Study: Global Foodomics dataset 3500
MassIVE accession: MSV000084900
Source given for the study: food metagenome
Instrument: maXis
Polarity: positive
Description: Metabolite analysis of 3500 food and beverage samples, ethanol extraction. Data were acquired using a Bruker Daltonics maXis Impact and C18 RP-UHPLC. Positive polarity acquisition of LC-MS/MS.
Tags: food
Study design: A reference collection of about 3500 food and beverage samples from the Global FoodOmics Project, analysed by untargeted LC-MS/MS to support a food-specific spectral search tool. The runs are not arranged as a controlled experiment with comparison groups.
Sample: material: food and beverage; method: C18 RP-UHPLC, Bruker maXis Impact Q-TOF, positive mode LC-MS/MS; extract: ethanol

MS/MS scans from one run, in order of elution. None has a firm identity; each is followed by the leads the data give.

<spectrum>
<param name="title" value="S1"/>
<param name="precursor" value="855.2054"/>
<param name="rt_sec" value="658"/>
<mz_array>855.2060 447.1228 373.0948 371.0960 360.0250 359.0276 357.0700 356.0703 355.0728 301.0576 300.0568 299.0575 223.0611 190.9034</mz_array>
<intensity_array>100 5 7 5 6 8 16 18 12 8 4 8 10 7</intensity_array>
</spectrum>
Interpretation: Reads as siloxane background ion. Estimated probability 0.95.

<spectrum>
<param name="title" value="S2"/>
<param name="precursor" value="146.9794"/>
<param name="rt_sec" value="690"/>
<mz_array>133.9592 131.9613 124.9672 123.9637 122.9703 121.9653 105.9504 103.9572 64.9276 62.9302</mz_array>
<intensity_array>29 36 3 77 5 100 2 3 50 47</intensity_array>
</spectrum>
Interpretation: Reads as inorganic or metal-containing ion. Estimated probability 0.80.

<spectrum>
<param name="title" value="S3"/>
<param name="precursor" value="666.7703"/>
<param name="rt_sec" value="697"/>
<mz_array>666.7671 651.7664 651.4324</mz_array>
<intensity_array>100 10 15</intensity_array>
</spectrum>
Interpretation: Reads as inorganic or metal-containing ion. This scan alone may not settle the call. Estimated probability 0.78.

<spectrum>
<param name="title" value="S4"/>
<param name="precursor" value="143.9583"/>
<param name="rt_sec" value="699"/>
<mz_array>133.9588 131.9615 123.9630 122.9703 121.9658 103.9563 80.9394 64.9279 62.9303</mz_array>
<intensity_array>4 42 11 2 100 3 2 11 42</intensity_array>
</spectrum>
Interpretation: Reads as inorganic or metal-containing ion. Estimated probability 0.80.

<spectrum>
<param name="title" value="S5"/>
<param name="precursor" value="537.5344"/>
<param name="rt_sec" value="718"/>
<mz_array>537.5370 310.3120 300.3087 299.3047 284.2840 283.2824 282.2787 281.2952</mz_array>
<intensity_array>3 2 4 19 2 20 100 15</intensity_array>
<assignment>"C34H69N2O2+ (precursor)" "" "" "C18H39N2O+" "" "" "C18H36NO+" "C18H37N2+"</assignment>
</spectrum>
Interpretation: Tentatively N-[2-(hexadecanoylamino)ethyl]hexadecanamide, CCCCCCCCCCCCCCCC(=O)NCCNC(=O)CCCCCCCCCCCCCCC or a related isomer (C34H68N2O2, [M+H]+). Likely class: Fatty Acyls. Estimated probability 0.68.
Ranked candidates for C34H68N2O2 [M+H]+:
  N-[2-(hexadecanoylamino)ethyl]hexadecanamide, CCCCCCCCCCCCCCCC(=O)NCCNC(=O)CCCCCCCCCCCCCCC: 0.68
  something else: 0.32

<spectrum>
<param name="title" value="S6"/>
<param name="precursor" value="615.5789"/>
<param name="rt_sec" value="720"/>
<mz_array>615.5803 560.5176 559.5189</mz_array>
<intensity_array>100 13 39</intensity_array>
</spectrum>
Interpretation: Best ion formula, uncertain: C38H76N2NaO2+. This scan alone may not settle the call.

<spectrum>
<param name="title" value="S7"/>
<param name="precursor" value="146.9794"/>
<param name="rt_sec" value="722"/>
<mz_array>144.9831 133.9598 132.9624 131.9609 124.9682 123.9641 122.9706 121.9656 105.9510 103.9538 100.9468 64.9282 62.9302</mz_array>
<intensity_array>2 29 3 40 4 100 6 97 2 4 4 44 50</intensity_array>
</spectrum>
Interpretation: Reads as inorganic or metal-containing ion. Estimated probability 0.80.

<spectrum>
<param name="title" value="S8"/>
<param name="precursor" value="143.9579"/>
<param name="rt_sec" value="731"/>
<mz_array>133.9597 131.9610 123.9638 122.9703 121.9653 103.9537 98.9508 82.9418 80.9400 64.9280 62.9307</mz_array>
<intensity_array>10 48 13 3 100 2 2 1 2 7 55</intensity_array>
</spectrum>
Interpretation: Reads as inorganic or metal-containing ion. Estimated probability 0.80.

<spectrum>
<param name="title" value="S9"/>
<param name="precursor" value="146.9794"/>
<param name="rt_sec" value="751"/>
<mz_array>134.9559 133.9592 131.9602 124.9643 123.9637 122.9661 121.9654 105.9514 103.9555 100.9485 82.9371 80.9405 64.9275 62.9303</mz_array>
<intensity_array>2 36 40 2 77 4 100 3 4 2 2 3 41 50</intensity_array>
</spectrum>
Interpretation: Reads as inorganic or metal-containing ion. Estimated probability 0.80.

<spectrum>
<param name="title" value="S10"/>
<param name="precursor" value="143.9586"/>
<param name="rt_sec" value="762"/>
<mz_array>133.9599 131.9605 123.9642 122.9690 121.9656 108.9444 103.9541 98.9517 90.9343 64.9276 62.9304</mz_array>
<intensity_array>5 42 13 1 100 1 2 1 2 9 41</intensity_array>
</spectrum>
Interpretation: Reads as inorganic or metal-containing ion. Estimated probability 0.80.

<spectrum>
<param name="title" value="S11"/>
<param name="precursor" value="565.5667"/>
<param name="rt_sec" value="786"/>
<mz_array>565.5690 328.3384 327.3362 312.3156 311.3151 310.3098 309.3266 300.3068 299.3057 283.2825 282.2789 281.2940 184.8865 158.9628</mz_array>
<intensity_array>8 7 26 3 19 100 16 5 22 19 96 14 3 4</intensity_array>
<assignment>"C36H73N2O2+ (precursor)" "" "C20H43N2O+" "" "" "C20H40NO+" "C20H41N2+" "" "C18H39N2O+" "" "C18H36NO+" "C18H37N2+" "" ""</assignment>
</spectrum>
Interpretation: Tentatively N-[2-(hexadecanoylamino)ethyl]octadecanamide, CCCCCCCCCCCCCCCCCC(=O)NCCNC(=O)CCCCCCCCCCCCCCC or a related isomer (C36H72N2O2, [M+H]+). Likely class: Fatty Acyls. Estimated probability 0.56.
Ranked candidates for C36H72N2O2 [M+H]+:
  N-[2-(hexadecanoylamino)ethyl]octadecanamide, CCCCCCCCCCCCCCCCCC(=O)NCCNC(=O)CCCCCCCCCCCCCCC: 0.56
  something else: 0.44

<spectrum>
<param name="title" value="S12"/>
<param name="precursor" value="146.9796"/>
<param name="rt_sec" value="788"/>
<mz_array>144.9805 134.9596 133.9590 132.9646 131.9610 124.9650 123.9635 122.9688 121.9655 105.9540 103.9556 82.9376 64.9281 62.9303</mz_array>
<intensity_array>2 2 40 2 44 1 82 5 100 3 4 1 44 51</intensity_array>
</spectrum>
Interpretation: Reads as inorganic or metal-containing ion. Estimated probability 0.80.

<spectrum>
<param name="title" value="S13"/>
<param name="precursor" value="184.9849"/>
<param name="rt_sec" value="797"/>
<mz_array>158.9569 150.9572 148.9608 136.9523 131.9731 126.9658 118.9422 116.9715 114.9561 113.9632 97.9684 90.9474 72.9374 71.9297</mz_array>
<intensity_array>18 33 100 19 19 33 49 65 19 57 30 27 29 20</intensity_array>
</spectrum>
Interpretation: Reads as inorganic or metal-containing ion. Estimated probability 0.80.

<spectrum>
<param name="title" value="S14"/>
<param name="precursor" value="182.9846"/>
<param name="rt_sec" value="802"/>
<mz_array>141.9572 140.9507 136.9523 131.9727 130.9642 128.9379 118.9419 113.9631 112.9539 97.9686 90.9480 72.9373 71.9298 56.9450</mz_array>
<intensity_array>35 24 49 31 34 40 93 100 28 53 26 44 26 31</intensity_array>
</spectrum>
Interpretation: Reads as inorganic or metal-containing ion. Estimated probability 0.80.
